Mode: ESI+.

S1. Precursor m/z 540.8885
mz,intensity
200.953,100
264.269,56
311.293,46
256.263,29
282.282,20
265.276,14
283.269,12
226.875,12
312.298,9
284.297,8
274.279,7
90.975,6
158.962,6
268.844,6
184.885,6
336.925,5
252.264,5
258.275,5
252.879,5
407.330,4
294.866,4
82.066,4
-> Likely inorganic or metal-containing ion. A better scan would help confirm this. Estimated probability 0.66. Eluted at 7.0 min.

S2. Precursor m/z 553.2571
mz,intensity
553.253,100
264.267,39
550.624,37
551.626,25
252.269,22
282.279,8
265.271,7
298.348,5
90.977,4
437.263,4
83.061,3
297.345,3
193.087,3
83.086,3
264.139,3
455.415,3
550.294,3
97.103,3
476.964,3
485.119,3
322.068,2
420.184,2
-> Fragments with one fitting formula: 83.086 C6H11+, 83.061 C4H7N2+. Eluted at 6.9 min.

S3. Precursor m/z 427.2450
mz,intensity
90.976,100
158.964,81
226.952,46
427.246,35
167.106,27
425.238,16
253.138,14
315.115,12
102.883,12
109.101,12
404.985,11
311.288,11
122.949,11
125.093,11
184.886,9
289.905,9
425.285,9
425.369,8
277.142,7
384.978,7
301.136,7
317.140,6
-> Best ion formula, uncertain: C24H36NaO5+. A better scan would help confirm this. Some main peaks are unassigned, so the spectrum may be mixed. Eluted at 6.8 min.

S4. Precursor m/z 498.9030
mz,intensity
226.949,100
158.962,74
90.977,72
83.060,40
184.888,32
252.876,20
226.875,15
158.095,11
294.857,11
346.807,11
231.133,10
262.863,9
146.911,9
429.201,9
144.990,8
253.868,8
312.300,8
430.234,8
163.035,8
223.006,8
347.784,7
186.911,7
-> Likely inorganic or metal-containing ion. Estimated probability 0.80. Eluted at 6.9 min.

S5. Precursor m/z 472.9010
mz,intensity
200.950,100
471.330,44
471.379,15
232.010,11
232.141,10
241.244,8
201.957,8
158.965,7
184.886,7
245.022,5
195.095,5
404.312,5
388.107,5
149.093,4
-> Likely inorganic or metal-containing ion. A better scan would help confirm this. Estimated probability 0.59. Eluted at 7.0 min.

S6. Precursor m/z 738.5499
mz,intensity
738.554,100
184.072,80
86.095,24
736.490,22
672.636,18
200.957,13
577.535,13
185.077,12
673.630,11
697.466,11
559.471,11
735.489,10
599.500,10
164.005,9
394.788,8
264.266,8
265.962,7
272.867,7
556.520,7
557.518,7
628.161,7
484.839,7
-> Best ion formula, uncertain: C41H77N3O6P+. A better scan would help confirm this. Eluted at 6.8 min.

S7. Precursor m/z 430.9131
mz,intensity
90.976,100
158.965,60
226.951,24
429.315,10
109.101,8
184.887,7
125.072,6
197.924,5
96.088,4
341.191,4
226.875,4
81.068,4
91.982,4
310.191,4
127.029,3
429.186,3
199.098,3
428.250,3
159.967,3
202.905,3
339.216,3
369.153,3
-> Probably not a sample metabolite as such: salt cluster ion, C6H6O12Na7+. Estimated probability 0.84. Eluted at 6.8 min.

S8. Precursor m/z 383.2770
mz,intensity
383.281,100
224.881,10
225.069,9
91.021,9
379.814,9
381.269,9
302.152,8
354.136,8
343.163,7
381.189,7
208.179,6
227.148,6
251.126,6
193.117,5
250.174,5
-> Best ion formula, uncertain: C22H39O5+. A better scan would help confirm this. Eluted at 6.9 min.

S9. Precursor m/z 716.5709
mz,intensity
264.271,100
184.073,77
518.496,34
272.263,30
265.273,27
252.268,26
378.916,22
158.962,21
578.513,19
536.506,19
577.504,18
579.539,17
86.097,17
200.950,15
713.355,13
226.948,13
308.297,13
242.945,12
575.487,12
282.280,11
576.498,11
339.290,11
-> Losses from the precursor: C6H12O6 to 536.506. Fragments with one fitting formula: 86.097 C5H12N+. Eluted at 7.0 min.

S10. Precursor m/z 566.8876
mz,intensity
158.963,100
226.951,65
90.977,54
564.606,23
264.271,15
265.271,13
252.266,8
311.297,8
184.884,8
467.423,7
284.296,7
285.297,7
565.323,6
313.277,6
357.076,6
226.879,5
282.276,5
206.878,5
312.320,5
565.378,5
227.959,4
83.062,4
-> Probably not a sample metabolite as such: salt cluster ion, C8O8F12Na5+. A better scan would help confirm this. Estimated probability 0.80. Eluted at 7.0 min.

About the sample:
Instrument: maXis
Medium: fecal culture medium with bile salts
Strain: Fusobacterium sp. CM21
Run type: medium control
Method: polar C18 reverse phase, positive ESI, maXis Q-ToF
Extract: methanol
Time: 72 h anaerobic incubation
Project: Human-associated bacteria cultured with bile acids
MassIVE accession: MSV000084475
